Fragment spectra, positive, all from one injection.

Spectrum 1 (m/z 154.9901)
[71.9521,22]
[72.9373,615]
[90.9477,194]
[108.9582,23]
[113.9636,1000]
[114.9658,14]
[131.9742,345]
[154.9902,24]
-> Reads as inorganic or metal-containing ion. Estimated probability 0.80. Retention 5.4 min.

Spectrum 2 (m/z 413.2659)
[74.9723,22]
[95.0852,41] (C7H11+)
[109.1012,44] (C8H13+)
[119.0849,28] (C9H11+)
[121.1010,48] (C9H13+)
[133.1011,30] (C10H13+)
[149.1323,36] (C11H17+)
[159.1168,29] (C12H15+)
[164.0264,27]
[169.9086,23]
[173.1326,26] (C13H17+)
[211.7639,27]
[217.1589,28] (C15H21O+)
[253.1947,46] (C19H25+)
[261.8867,28]
[306.7274,30]
[395.3307,153]
[413.2651,1000] (C24H38NaO4+ precursor)
-> Best ion formula, uncertain: C24H38NaO4+. Estimated probability 0.56. Retention 5.5 min.
Ranked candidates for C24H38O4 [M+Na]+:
- Apocholic acid, CC(CCC(=O)O)C1CCC2=C3CCC4CC(O)CCC4(C)C3CC(O)C21C: 0.32
- something else: 0.68

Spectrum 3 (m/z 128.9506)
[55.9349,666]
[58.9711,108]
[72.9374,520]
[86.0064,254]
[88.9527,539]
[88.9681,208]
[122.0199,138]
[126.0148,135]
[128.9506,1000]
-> Reads as inorganic or metal-containing ion. Estimated probability 0.80. Retention 5.2 min.

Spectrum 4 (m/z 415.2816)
[113.0033,10]
[119.0853,189] (C9H11+)
[168.0439,10]
[198.0065,11]
[397.2698,83] (C24H38NaO3+ (H2O lost))
[415.2815,1000] (C24H40NaO4+ precursor)
-> Best ion formula, uncertain: C24H40NaO4+. Estimated probability 0.90. Retention 5.3 min.

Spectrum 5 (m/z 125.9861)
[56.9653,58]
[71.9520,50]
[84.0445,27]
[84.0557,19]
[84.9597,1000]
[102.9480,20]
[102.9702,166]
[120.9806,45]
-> Likely calcium adduct ion: CaC3H4NO2+. Estimated probability 0.65. Retention 5.5 min.

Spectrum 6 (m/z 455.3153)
[81.0700,361] (C6H9+)
[95.0854,596] (C7H11+)
[107.0855,413] (C8H11+)
[119.0854,569] (C9H11+)
[121.1013,609] (C9H13+)
[133.1010,392] (C10H13+)
[145.1011,625] (C11H13+)
[147.1168,408] (C11H15+)
[149.1328,481] (C11H17+)
[159.1169,625] (C12H15+)
[161.1324,531] (C12H17+)
[173.1325,672] (C13H17+)
[175.1480,393] (C13H19+)
[177.1639,596] (C13H21+)
[185.1326,821] (C14H17+)
[187.1482,616] (C14H19+)
[199.1479,482] (C15H19+)
[231.1382,551] (C15H19O2+)
[233.1536,701] (C15H21O2+)
[413.2648,591]
[414.2690,799]
[455.3151,1000] (C29H43O4+ precursor)
-> Best ion formula, uncertain: C29H43O4+. Estimated probability 0.80. Retention 5.3 min.

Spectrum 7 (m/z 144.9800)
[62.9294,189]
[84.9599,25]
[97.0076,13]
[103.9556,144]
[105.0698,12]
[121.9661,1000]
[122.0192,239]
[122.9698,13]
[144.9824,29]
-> Reads as inorganic or metal-containing ion. Estimated probability 0.80. Retention 5.3 min.

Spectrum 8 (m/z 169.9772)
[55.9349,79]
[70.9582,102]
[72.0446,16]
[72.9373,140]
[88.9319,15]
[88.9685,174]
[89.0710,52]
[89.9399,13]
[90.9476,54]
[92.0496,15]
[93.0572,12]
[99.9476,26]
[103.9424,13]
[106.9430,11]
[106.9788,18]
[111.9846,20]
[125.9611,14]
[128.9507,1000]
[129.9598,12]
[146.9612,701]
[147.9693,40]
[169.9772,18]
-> Reads as inorganic or metal-containing ion. Estimated probability 0.80. Retention 5.4 min.

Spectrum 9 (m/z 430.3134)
[75.0265,1000] (C3H7S+)
[92.0530,258] (C3H10NS+)
[127.9594,72]
[147.1165,80] (C11H15+)
[161.1328,107] (C12H17+)
[201.1649,62]
[321.2579,77] (C24H33+)
[327.2396,72]
[419.3302,70]
[430.3137,426] (C27H44NOS+ precursor)
-> Best ion formula, uncertain: C27H44NOS+. May be an in-source fragment. Estimated probability 0.89. Retention 5.3 min.

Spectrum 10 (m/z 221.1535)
[81.0703,148] (C6H9+)
[90.9479,46]
[90.9769,66]
[93.0699,254] (C7H9+)
[95.0861,66] (C7H11+)
[105.0702,159] (C8H9+)
[107.0855,454] (C8H11+)
[113.9639,86]
[119.0857,249] (C9H11+)
[121.1009,66] (C9H13+)
[127.0752,50] (C7H11O2+ (C7H10 lost))
[133.1015,54] (C10H13+ (C4H8O2 lost))
[138.9588,304]
[156.9696,840]
[157.9741,65]
[159.1170,187] (C12H15+ (C2H6O2 lost))
[161.1324,1000] (C12H17+ (C2H4O2 lost))
[165.0915,173] (C10H13O2+ (C4H8 lost))
[175.1487,195] (C13H19+ (CH2O2 lost))
[185.1325,260] (C14H17+ (2 H2O lost))
[203.1434,398] (C14H19O+ (H2O lost))
[221.1539,634] (C14H21O2+ precursor)
-> Ion C14H21O2+, likely [M+H]+ of C14H20O2; structure open. Estimated probability 0.90. Retention 5.2 min.
Ranked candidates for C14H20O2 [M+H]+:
- C=C1CCCC2(C)CC3OC(=O)CC3CC12: 0.10
- something else: 0.90

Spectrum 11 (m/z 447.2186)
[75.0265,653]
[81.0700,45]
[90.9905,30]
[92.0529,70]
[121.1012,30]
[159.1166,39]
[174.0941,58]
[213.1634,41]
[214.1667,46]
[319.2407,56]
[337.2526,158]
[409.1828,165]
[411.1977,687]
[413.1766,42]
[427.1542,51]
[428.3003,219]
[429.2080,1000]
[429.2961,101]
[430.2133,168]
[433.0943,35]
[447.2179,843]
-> Best ion formula, uncertain: C28H31O5+. May be an in-source fragment. Retention 5.1 min.

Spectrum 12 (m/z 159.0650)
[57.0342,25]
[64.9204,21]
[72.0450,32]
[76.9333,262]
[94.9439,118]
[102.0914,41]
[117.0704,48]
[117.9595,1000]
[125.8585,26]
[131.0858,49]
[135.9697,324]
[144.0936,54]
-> Reads as inorganic or metal-containing ion. Estimated probability 0.80. Retention 5.5 min.

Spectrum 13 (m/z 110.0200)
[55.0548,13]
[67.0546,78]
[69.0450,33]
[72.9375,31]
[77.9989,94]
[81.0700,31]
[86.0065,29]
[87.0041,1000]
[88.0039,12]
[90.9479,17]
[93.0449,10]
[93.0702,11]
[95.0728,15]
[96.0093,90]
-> Likely magnesium adduct ion: MgC2H4N3O+. A better scan would help confirm this. Estimated probability 0.90. Retention 5.2 min.

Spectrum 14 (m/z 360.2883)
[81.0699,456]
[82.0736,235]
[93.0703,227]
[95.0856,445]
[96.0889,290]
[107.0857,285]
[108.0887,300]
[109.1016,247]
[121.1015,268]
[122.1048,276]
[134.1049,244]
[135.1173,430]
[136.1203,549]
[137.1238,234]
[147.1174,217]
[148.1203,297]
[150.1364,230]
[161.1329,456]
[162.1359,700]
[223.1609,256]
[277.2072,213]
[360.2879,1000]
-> Low-mass fragments fit 161.1329 C12H17+, 147.1174 C11H15+, 135.1173 C10H15+, 121.1015 C9H13+, 109.1016 C8H13+, 107.0857 C8H11+, 95.0856 C7H11+, 93.0703 C7H9+, 81.0699 C6H9+. Retention 5.1 min.

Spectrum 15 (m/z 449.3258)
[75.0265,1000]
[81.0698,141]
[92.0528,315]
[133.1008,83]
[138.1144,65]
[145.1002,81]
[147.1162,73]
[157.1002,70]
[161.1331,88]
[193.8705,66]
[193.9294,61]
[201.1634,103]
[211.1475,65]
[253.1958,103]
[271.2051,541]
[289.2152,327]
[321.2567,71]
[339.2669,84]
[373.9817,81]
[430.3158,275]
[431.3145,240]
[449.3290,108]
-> Ion formula C27H45O5+; adduct and structure open. A better scan would help confirm this. Much of the strong signal is not assigned to this ion. Retention 5.3 min.

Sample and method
Source: Rattus norvegicus
Mass spectrometer: Q Exactive
Setting: site MI
Extract: 50% MeOH
Material: cecum
Method: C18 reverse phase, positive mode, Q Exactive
Data set: CMI - SEED - Cecum Metabolomics
Keywords: rat, cecum, SEED, CMI
